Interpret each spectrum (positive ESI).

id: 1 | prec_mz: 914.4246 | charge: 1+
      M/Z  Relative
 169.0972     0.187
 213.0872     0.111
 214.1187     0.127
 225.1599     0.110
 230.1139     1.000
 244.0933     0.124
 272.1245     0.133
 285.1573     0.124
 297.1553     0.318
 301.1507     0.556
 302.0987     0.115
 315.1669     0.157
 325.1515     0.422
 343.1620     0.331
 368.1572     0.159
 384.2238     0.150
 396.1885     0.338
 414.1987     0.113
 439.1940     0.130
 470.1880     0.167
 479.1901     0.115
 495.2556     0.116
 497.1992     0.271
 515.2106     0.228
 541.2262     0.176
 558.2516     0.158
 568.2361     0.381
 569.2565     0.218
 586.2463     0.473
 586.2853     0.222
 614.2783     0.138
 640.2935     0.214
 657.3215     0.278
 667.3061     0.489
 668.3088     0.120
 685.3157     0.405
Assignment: Small ions: 169.0972 C8H13N2O2+. No confident formula. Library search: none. RT = 1.5 min

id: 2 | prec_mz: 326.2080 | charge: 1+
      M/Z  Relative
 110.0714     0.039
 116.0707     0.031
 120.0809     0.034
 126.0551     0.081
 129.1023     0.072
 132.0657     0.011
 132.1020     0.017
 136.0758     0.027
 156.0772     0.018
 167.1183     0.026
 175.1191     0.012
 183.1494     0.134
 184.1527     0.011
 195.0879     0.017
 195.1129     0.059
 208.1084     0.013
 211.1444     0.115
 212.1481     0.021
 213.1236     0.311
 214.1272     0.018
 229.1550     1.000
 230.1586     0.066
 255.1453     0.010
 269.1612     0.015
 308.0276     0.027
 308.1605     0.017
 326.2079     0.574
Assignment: Fragment formulas: 229.1550 C11H21N2O3+, 213.1236 C10H17N2O3+, 211.1444 C11H19N2O2+, 183.1494 C10H19N2O+. Tentatively Pro-Pro-Ile, CCC(C)C(NC(=O)C1CCCN1C(=O)C1CCCN1)C(=O)O or a related isomer (C16H27N3O4, [M+H]+). Likely class: Polypeptides. RT = 1.5 min.
Possible structures for C16H27N3O4 [M+H]+ (probability): Pro-Ile-Pro, CCC(C)C(NC(=O)C1CCCN1)C(=O)N1CCCC1C(=O)O: 20%; Pro-Pro-Ile, CCC(C)C(NC(=O)C1CCCN1C(=O)C1CCCN1)C(=O)O: 11%; Pro-Leu-Pro, CC(C)CC(NC(=O)C1CCCN1)C(=O)N1CCCC1C(=O)O: 8%; Pro-Pro-Leu, CC(C)CC(NC(=O)C1CCCN1C(=O)C1CCCN1)C(=O)O: 5%; none of these: 56%

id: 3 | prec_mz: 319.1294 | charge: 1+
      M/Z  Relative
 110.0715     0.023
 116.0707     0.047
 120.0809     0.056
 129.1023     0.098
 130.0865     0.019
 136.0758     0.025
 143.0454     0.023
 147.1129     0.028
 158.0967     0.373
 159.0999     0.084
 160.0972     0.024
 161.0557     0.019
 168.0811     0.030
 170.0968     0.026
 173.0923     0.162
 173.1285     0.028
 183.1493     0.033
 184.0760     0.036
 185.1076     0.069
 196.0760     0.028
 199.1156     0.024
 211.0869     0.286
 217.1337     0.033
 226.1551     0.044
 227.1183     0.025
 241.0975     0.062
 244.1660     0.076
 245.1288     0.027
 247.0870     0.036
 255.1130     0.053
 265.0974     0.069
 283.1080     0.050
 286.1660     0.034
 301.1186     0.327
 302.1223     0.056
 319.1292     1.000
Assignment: Mass differences fit H2O to 301.1186, 2 H2O to 283.1080, 3 H2O to 265.0974, CH2O2 + H2O to 255.1130. Assigned ions: 301.1186 C16H17N2O4+, 158.0967 C11H12N+. Tentative composition C16H19N2O5+. RT = 1.5 min

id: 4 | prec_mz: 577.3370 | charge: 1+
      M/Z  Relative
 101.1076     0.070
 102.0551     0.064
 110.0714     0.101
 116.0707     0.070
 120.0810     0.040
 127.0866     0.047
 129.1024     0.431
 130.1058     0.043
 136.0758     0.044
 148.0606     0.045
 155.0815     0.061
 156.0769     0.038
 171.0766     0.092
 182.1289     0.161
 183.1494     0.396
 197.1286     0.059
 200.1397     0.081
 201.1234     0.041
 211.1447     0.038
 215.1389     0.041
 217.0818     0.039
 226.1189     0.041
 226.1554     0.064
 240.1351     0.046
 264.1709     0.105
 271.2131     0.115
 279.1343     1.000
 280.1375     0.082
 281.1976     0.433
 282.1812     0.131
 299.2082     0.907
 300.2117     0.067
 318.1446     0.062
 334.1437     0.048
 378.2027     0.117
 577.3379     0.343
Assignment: Peaks explained: 299.2082 C14H27N4O3+, 281.1976 C14H25N4O2+, 279.1343 C14H19N2O4+, 183.1494 C10H19N2O+. Tentative composition C28H45N6O7+. RT = 1.5 min

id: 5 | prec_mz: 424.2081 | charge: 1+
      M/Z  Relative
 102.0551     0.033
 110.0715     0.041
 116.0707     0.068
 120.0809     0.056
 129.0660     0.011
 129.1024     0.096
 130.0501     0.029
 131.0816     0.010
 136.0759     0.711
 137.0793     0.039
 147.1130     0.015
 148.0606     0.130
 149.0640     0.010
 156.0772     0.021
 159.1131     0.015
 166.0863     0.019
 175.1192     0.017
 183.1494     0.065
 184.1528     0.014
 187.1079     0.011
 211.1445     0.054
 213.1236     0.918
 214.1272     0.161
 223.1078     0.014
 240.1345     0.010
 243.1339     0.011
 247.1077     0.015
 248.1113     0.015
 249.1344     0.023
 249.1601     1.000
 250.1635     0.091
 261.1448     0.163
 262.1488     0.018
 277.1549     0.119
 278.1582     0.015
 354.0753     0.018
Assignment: Assigned ions: 261.1448 C11H21N2O5+, 249.1601 C14H21N2O2+, 213.1236 C10H17N2O3+, 136.0759 C8H10NO+. Tentatively Leu-Tyr-Glu, CC(C)CC(N)C(=O)NC(Cc1ccc(O)cc1)C(=O)NC(CCC(=O)O)C(=O)O or a related isomer (C20H29N3O7, [M+H]+). Likely class: Polypeptides. RT = 1.4 min.
Possible structures for C20H29N3O7 [M+H]+ (probability): Tyr-Leu-Glu, CC(C)CC(NC(=O)C(N)Cc1ccc(O)cc1)C(=O)NC(CCC(=O)O)C(=O)O: 10%; Leu-Tyr-Glu, CC(C)CC(N)C(=O)NC(Cc1ccc(O)cc1)C(=O)NC(CCC(=O)O)C(=O)O: 4%; none of these: 86%

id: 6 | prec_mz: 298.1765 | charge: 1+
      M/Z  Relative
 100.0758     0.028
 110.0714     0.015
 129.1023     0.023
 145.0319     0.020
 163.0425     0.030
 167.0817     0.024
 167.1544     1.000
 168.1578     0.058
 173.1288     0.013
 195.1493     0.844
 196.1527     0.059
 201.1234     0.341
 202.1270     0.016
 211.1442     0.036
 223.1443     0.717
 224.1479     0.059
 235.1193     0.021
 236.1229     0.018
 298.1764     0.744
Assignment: Mass differences fit C2H5NO2 to 223.1443. Peaks explained: 223.1443 C12H19N2O2+, 201.1234 C9H17N2O3+, 195.1493 C11H19N2O+, 167.1544 C10H19N2+. Tentative composition C14H24N3O4+. RT = 1.5 min

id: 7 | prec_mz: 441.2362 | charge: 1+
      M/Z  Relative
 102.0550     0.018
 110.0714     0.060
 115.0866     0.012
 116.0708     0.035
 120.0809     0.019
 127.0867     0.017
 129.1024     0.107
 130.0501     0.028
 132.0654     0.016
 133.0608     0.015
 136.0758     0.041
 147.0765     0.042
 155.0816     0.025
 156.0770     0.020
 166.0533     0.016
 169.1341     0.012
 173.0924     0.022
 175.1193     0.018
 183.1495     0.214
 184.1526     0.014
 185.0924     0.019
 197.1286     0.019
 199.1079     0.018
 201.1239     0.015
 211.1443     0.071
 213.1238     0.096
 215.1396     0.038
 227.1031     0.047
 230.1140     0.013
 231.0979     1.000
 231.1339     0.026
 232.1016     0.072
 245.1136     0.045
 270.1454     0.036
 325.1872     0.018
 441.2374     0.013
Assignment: Small ions: 110.0714 C5H8N3+. No confident formula. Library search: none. RT = 1.4 min

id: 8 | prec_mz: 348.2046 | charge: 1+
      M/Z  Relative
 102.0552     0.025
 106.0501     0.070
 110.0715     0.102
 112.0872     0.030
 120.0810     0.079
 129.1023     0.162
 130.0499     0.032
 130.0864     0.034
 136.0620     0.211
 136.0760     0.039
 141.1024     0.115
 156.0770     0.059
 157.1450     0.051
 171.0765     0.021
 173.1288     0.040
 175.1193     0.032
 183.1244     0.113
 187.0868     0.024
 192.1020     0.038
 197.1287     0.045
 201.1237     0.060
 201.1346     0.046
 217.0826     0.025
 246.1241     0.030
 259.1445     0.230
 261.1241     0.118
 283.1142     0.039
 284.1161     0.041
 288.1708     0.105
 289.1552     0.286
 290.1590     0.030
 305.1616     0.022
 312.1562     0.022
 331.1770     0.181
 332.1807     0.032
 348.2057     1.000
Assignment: Candidate ion formulas, none certain: C17H26N5O3+, score 0.59. If right, neutral C17H25N5O3, [M+H]+. Assuming C17H26N5O3+: assigned ions: 331.1770 C17H23N4O3+, 289.1552 C16H21N2O3+, 261.1241 C14H17N2O3+, 259.1445 C15H19N2O2+, 141.1024 C7H13N2O+, 136.0620 C5H6N5+. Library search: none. RT = 1.5 min

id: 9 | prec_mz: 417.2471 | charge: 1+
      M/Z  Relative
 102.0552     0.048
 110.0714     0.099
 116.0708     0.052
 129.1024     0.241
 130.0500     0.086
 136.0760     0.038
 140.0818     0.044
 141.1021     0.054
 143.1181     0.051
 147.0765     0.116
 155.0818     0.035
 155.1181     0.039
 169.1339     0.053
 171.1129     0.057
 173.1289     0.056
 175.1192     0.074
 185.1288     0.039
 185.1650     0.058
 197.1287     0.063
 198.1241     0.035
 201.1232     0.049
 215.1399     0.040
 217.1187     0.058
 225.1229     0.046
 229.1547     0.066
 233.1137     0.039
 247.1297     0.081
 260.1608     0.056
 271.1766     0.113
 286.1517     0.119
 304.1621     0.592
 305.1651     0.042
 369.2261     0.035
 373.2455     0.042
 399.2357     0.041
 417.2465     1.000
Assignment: Tentative composition C17H33N6O6+. A better scan would help confirm this. RT = 1.4 min

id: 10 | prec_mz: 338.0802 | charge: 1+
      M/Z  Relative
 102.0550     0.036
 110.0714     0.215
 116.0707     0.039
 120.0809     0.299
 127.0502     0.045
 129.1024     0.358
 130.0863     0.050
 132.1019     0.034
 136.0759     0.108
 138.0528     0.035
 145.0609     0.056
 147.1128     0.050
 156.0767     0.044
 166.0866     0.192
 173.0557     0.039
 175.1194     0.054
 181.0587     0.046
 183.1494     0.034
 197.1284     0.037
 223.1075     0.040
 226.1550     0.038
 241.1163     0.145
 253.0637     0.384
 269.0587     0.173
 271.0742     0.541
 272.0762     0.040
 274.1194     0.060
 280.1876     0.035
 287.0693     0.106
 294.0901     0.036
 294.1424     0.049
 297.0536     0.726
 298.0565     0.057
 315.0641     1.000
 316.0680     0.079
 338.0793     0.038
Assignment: Small ions: 145.0609 C5H9N2O3+, 136.0759 C8H10NO+, 110.0714 C5H8N3+. No confident formula. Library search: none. RT = 1.5 min

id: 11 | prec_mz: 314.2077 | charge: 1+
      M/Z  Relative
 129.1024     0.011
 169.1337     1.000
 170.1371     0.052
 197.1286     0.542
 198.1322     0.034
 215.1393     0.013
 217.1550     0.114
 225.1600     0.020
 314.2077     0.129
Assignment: Fragments: 217.1550 C10H21N2O3+, 197.1286 C10H17N2O2+, 169.1337 C9H17N2O+. Likely Pro-Val-Val, CC(C)C(NC(=O)C(NC(=O)C1CCCN1)C(C)C)C(=O)O or a close isomer (C15H27N3O4, [M+H]+). Likely class: Polypeptides. RT = 1.3 min.
Possible structures for C15H27N3O4 [M+H]+ (probability): Pro-Val-Val, CC(C)C(NC(=O)C(NC(=O)C1CCCN1)C(C)C)C(=O)O: 79%; none of these: 21%

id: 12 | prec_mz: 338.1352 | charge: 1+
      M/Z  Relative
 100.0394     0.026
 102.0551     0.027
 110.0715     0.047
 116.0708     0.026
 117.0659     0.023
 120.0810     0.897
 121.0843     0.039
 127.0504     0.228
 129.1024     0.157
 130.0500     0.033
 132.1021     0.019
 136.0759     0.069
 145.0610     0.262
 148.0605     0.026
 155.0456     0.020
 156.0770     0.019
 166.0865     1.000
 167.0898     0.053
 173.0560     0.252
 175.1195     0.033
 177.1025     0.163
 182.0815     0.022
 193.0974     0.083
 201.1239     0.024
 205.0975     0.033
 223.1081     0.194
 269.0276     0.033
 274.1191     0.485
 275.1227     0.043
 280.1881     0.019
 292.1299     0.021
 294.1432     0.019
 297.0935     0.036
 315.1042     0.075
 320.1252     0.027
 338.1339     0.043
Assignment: Mass differences fit CH2O2 + H2O to 274.1191. Peaks explained: 274.1191 C14H16N3O3+, 166.0865 C9H12NO2+, 145.0610 C5H9N2O3+. Tentatively Asp-Gly-Phe, NC(CC(=O)O)C(=O)NCC(=O)NC(Cc1ccccc1)C(=O)O or a related isomer (C15H19N3O6, [M+H]+). RT = 1.4 min.
Possible structures for C15H19N3O6 [M+H]+ (probability): Asp-Gly-Phe, NC(CC(=O)O)C(=O)NCC(=O)NC(Cc1ccccc1)C(=O)O: 63%; none of these: 37%

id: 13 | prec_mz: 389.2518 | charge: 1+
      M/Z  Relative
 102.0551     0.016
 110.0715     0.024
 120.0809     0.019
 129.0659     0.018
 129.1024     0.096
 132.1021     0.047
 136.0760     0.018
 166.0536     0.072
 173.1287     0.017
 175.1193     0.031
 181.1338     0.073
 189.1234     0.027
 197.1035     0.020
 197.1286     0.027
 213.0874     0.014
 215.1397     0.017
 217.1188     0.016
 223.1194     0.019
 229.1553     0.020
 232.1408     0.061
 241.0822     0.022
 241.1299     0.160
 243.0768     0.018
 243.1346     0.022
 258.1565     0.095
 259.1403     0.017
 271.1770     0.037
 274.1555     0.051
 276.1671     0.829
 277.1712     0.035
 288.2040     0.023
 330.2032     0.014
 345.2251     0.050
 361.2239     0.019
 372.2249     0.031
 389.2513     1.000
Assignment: Fragment formulas: 276.1671 C10H22N5O4+, 241.1299 C10H17N4O3+. Likely formula C16H32N6O5 ([M+H]+, ion C16H33N6O5+). Likely class: Polypeptides. RT = 1.4 min

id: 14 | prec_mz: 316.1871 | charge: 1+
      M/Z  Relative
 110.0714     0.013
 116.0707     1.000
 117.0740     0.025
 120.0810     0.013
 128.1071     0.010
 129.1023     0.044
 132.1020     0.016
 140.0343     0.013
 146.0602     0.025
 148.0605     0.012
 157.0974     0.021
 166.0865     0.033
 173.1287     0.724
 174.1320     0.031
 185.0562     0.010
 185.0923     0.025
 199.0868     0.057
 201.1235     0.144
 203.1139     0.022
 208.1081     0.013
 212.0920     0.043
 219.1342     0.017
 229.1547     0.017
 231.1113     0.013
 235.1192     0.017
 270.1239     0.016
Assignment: Fragment formulas: 201.1235 C9H17N2O3+, 173.1287 C8H17N2O2+, 116.0707 C5H10NO2+. Tentatively Leu-Ser-Pro, CC(C)CC(N)C(=O)NC(CO)C(=O)N1CCCC1C(=O)O or a related isomer (C14H25N3O5, [M+H]+). RT = 1.5 min

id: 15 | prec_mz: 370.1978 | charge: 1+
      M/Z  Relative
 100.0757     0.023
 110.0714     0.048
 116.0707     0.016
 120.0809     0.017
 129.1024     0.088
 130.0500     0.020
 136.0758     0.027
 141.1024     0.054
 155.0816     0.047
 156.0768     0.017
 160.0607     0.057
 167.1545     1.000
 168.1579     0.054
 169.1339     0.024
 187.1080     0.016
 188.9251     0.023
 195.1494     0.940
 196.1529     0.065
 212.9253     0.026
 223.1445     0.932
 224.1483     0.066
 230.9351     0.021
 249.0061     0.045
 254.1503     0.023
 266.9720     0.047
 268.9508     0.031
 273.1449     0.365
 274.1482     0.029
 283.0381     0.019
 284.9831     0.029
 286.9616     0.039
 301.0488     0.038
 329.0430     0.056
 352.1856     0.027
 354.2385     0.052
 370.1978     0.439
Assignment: Fragment formulas: 195.1494 C11H19N2O+, 167.1545 C10H19N2+. Likely formula C17H27N3O6 ([M+H]+, ion C17H28N3O6+). RT = 1.4 min

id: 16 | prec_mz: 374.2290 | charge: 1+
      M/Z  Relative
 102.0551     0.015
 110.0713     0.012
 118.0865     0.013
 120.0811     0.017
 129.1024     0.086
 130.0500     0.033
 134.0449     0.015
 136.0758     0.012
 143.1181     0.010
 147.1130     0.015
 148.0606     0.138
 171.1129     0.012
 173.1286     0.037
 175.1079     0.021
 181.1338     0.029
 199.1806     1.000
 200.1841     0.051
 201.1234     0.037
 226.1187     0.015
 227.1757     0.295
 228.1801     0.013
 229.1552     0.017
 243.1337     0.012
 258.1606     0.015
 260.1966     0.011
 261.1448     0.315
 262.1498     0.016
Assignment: Main product ions: 261.1448 C11H21N2O5+, 199.1806 C11H23N2O+. Tentatively Leu-Ile-Glu, CCC(C)C(NC(=O)C(N)CC(C)C)C(=O)NC(CCC(=O)O)C(=O)O or a related isomer (C17H31N3O6, [M+H]+). RT = 1.5 min.
Possible structures for C17H31N3O6 [M+H]+ (probability): Leu-Leu-Glu, CC(C)CC(N)C(=O)NC(CC(C)C)C(=O)NC(CCC(=O)O)C(=O)O: 15%; Ile-Ile-Glu, CCC(C)C(N)C(=O)NC(C(=O)NC(CCC(=O)O)C(=O)O)C(C)CC: 6%; Ile-Leu-Glu, CCC(C)C(N)C(=O)NC(CC(C)C)C(=O)NC(CCC(=O)O)C(=O)O: 4%; Leu-Ile-Glu, CCC(C)C(NC(=O)C(N)CC(C)C)C(=O)NC(CCC(=O)O)C(=O)O: 3%; none of these: 72%

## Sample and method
Organism: Pseudomonas sp. GM74
Mass spectrometer: Q Exactive
Sample metadata: strain: Pseudomonas sp. GM74; material: culture supernatant; method: C18 reverse phase, positive mode, Q Exactive; extract: methanol-water (1:1); medium: R2A
Dataset: Populus trees 153 microbial isolates
